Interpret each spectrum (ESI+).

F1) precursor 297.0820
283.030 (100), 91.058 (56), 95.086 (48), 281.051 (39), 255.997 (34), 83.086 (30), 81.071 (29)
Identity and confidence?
Reads as siloxane background ion. A better scan would help confirm this. RT 156 s.

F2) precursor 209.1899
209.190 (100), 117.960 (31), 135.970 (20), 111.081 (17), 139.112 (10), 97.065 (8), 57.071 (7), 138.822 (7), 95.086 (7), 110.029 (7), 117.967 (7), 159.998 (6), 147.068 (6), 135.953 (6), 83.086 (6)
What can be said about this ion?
Likely formula C14H24O ([M+H]+, ion C14H25O+). RT 159 s.

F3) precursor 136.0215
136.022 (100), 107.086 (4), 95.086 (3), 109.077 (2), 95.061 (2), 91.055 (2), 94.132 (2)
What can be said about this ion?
Tentative composition C7H6NS+. A better scan would help confirm this. RT 160 s.

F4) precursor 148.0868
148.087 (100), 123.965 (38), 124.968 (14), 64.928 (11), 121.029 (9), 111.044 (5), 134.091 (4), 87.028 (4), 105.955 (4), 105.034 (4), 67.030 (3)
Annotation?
Tentative composition C8H10N3+. A better scan would help confirm this. RT 161 s.

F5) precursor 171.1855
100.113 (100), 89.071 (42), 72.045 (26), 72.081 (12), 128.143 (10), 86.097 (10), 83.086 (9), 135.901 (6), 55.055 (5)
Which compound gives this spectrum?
Likely formula C10H22N2 ([M+H]+, ion C10H23N2+). RT 164 s.
Annotated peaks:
  55.055 C4H7+ loss of C6H16N2
  72.081 C4H10N+ loss of C6H13N
  83.086 C6H11+ loss of C4H12N2
  86.097 C5H12N+ loss of C5H11N
  100.113 C6H14N+ loss of C4H9N
  128.143 C8H18N+ loss of C2H5N

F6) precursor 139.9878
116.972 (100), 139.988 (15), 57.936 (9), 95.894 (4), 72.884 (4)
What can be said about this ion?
Reads as inorganic or metal-containing ion. RT 173 s.

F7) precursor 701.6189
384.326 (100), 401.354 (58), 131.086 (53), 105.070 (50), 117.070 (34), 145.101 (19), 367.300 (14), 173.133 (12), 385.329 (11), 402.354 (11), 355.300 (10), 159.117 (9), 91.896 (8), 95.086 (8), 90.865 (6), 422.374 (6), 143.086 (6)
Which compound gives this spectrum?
Tentative composition C44H81N2O4+. Likely class: Fatty Acyls. RT 179 s.
Candidates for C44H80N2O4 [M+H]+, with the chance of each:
  43% CCCCCCC(O)CCCCCCCCCCC(=O)NCc1cccc(CNC(=O)CCCCCCCCCCC(O)CCCCCC)c1
  57% not listed
Annotated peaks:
  95.086 C7H11+
  105.070 C8H9+
  117.070 C9H9+
  131.086 C10H11+
  143.086 C11H11+
  145.101 C11H13+
  159.117 C12H15+
  173.133 C13H17+
  355.300 C25H39O+
  367.300 C26H39O+
  384.326 C26H42NO+
  401.354 C26H45N2O+

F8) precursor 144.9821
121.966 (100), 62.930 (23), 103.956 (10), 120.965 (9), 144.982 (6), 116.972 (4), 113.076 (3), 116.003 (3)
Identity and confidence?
Reads as inorganic or metal-containing ion. RT 280 s.

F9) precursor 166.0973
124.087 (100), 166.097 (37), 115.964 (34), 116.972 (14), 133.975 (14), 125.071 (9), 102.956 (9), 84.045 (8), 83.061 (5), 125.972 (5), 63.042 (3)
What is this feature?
Likely formula C8H11N3O ([M+H]+, ion C8H12N3O+). A better scan would help confirm this. RT 342 s.
Annotated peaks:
  83.061 C4H7N2+ loss of C4H5NO
  84.045 C4H6NO+ loss of C4H6N2
  124.087 C6H10N3+ loss of C2H2O
  125.071 C6H9N2O+ loss of C2H3N
  166.097 C8H12N3O+ precursor

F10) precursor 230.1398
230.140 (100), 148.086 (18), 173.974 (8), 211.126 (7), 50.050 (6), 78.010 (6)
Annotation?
Composition C12H16N5+; not identified further. A better scan would help confirm this. RT 343 s.

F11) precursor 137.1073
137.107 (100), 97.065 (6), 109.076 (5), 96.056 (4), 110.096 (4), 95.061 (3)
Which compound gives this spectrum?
Likely formula C8H12N2 ([M+H]+, ion C8H13N2+). RT 343 s.
Candidates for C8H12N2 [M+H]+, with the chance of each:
  26% 2-Methyl-3-propylpyrazine, CCCc1nccnc1C
  7% 2-cyclobutyl-1-methylimidazole, Cn1ccnc1C1CCC1
  7% 2-Methyl-5-propylpyrazine, CCCc1cnc(C)cn1
  60% not listed
Annotated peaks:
  95.061 C5H7N2+ loss of C3H6
  109.076 C6H9N2+ loss of C2H4
  110.096 C7H12N+ loss of HCN
  137.107 C8H13N2+ precursor

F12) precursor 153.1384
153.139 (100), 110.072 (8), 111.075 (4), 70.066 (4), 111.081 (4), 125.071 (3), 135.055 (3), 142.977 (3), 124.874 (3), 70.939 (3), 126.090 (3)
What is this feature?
Composition C9H17N2+; not identified further. A better scan would help confirm this. RT 344 s.

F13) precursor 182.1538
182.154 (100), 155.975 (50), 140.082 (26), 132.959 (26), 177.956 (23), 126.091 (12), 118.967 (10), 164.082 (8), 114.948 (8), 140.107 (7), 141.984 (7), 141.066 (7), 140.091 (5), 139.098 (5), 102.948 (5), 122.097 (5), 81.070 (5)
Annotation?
Composition C11H20NO+; not identified further. A better scan would help confirm this. Some main peaks are unassigned, so the spectrum may be mixed. RT 346 s.

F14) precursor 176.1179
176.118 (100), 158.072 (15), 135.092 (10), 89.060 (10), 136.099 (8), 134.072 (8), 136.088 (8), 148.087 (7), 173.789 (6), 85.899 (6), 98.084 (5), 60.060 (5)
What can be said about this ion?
Tentative composition C10H14N3+. RT 346 s.
Annotated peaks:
  134.072 C7H8N3+ loss of C3H6
  135.092 C8H11N2+ loss of C2H3N
  136.088 C7H10N3+ loss of C3H4
  136.099 C8H12N2+•
  148.087 C8H10N3+ loss of C2H4
  176.118 C10H14N3+ precursor

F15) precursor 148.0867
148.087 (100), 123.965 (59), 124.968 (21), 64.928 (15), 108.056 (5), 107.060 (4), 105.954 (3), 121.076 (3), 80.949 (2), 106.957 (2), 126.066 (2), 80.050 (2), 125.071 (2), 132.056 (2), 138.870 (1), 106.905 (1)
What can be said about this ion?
Tentative composition C8H10N3+. RT 347 s.

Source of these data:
Source given for the study: Rattus norvegicus
MS platform: Q Exactive
This injection: method: wash method
Study: ONR Primary - Stool and Plasma
